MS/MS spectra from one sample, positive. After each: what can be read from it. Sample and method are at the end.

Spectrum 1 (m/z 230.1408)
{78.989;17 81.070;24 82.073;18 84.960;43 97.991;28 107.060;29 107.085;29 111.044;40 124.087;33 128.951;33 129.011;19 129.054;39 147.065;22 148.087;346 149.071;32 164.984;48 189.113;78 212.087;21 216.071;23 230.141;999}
Best ion formula, uncertain: C12H16N5+. It comes off at 1.0 min.
Assigned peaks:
m/z 81.070 C6H9+ (loss of C6H7N5)
m/z 107.060 C6H7N2+ (loss of C6H9N3)
m/z 107.085 C8H11+ (loss of C4H5N5)
m/z 124.087 C6H10N3+ (loss of C6H6N2)
m/z 148.087 C8H10N3+ (loss of C4H6N2)
m/z 189.113 C10H13N4+ (loss of C2H3N)
m/z 230.141 C12H16N5+ precursor
Chance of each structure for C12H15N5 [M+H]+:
Cc1cc(Nc2cc(C)nc(C)n2)nc(C)n1: 0.34
not listed: 0.66

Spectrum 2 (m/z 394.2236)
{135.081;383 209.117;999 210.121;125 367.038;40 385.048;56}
[M+NH4]+ of C21H28O6, probably Bisphenol A bis(2,3-dihydroxypropyl) ether, CC(C)(c1ccc(OCC(O)CO)cc1)c1ccc(OCC(O)CO)cc1. Likely class: Benzene and substituted derivatives. It comes off at 1.5 min.
Assigned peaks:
m/z 135.081 C9H11O+
m/z 209.117 C12H17O3+ from *C(C)(C)c1ccc(OCC(O)CO)cc1
Chance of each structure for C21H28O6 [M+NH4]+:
Bisphenol A bis(2,3-dihydroxypropyl) ether, CC(C)(c1ccc(OCC(O)CO)cc1)c1ccc(OCC(O)CO)cc1: 0.89
not listed: 0.11

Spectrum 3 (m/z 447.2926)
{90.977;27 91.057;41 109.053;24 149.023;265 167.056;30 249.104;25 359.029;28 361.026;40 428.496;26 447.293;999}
Ion formula C21H44NaO8+; adduct and structure open. This ion alone may not settle the call. It comes off at 1.6 min.

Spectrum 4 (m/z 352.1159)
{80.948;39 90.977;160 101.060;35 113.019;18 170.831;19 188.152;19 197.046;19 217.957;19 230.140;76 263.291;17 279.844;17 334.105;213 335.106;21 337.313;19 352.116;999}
Ion formula C18H19NNaO5+; adduct and structure open. This ion alone may not settle the call. It comes off at 1.6 min.

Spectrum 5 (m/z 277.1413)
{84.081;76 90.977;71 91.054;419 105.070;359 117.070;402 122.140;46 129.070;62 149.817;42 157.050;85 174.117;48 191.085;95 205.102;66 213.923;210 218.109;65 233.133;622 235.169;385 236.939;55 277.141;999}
Unassigned. It comes off at 1.8 min.

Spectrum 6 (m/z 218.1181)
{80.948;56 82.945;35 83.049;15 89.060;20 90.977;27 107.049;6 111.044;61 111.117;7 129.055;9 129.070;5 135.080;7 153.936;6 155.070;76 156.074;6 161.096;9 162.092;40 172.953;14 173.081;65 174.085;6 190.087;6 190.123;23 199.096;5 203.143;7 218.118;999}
Best ion formula, uncertain: C13H16NO2+. The call may need more than this one scan. It comes off at 2.0 min.

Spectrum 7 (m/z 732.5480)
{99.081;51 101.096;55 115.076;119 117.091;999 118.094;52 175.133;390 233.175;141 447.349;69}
Tentatively PPG (12), CC(O)COC(C)COC(C)COC(C)COC(C)COC(C)COC(C)COC(C)COC(C)COC(C)COC(C)COC(C)CO (C36H74O13, [M+NH4]+). It comes off at 2.1 min.
Assigned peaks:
m/z 99.081 C6H11O+
m/z 101.096 C6H13O+
m/z 115.076 C6H11O2+
m/z 117.091 C6H13O2+
m/z 175.133 C9H19O3+
m/z 233.175 C12H25O4+
Chance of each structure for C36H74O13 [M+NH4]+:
PPG (12), CC(O)COC(C)COC(C)COC(C)COC(C)COC(C)COC(C)COC(C)COC(C)COC(C)COC(C)COC(C)CO: 0.68
OCCCOCCCOCCCOCCCOCCCOCCCOCCCOCCCOCCCOCCCOCCCOCCCO: 0.05
not listed: 0.27

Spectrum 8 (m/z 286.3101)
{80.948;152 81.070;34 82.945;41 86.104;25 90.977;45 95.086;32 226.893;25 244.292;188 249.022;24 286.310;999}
Best ion formula, uncertain: C18H40NO+. A better scan would help confirm this. It comes off at 2.3 min.

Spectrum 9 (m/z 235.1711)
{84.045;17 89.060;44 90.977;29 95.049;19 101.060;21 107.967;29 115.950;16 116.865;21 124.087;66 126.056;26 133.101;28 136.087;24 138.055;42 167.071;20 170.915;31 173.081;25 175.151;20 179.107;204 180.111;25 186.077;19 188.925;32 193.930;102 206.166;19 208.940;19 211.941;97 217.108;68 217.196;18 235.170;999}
No annotation. It comes off at 2.3 min.

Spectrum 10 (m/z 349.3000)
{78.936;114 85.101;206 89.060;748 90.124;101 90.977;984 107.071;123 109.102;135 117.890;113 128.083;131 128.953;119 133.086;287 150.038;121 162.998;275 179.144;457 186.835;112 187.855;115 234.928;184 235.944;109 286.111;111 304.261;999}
No annotation. It comes off at 2.4 min.

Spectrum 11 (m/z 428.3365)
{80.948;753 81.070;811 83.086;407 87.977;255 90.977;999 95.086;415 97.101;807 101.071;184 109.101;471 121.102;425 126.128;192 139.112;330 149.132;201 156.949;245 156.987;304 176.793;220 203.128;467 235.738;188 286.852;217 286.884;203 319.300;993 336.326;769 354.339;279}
Best ion formula, uncertain: C24H46NO5+. It comes off at 2.5 min.
Assigned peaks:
m/z 81.070 C6H9+
m/z 83.086 C6H11+
m/z 95.086 C7H11+
m/z 97.101 C7H13+
m/z 109.101 C8H13+
m/z 121.102 C9H13+
m/z 126.128 C8H16N+
m/z 139.112 C9H15O+
m/z 149.132 C11H17+
m/z 203.128 C10H19O4+
m/z 319.300 C22H39O+ (loss of C2H7NO4)
m/z 336.326 C22H42NO+ (loss of C2H4O4)

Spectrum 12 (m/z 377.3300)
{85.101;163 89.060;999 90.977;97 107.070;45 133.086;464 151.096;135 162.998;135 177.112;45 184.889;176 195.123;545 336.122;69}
No confident match or formula. It comes off at 2.6 min.

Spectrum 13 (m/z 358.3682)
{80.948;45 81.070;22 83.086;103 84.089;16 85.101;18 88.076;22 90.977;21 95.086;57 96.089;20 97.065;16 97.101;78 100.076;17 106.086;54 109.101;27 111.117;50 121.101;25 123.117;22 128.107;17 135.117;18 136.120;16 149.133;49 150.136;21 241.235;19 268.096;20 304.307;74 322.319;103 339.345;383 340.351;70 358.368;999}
Ion formula C22H48NO2+; adduct and structure open. A better scan would help confirm this. It comes off at 2.6 min.

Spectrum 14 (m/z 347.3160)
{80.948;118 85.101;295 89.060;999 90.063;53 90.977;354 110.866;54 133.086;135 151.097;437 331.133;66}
Likely 2-[2-(2-tetradecoxyethoxy)ethoxy]ethanol, CCCCCCCCCCCCCCOCCOCCOCCO or a close isomer (C20H42O4, [M+H]+). Likely class: Organooxygen compounds. It comes off at 2.7 min.
Assigned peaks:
m/z 85.101 C6H13+
m/z 151.097 C6H15O4+ (loss of C14H28)
Chance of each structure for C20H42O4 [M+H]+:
2-[2-(2-tetradecoxyethoxy)ethoxy]ethanol, CCCCCCCCCCCCCCOCCOCCOCCO: 0.71
not listed: 0.29

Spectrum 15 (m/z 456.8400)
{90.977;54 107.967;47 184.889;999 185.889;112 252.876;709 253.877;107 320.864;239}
Likely inorganic or metal-containing ion. It comes off at 2.8 min.

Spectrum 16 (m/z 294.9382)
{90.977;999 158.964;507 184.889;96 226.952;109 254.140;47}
Likely inorganic or metal-containing ion. It comes off at 2.8 min.

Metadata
Mass spectrometer: Q Exactive
Study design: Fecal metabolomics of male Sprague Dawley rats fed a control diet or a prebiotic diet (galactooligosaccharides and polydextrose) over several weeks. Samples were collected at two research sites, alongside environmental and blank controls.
Run type: blank
Study: ONR RatStudy
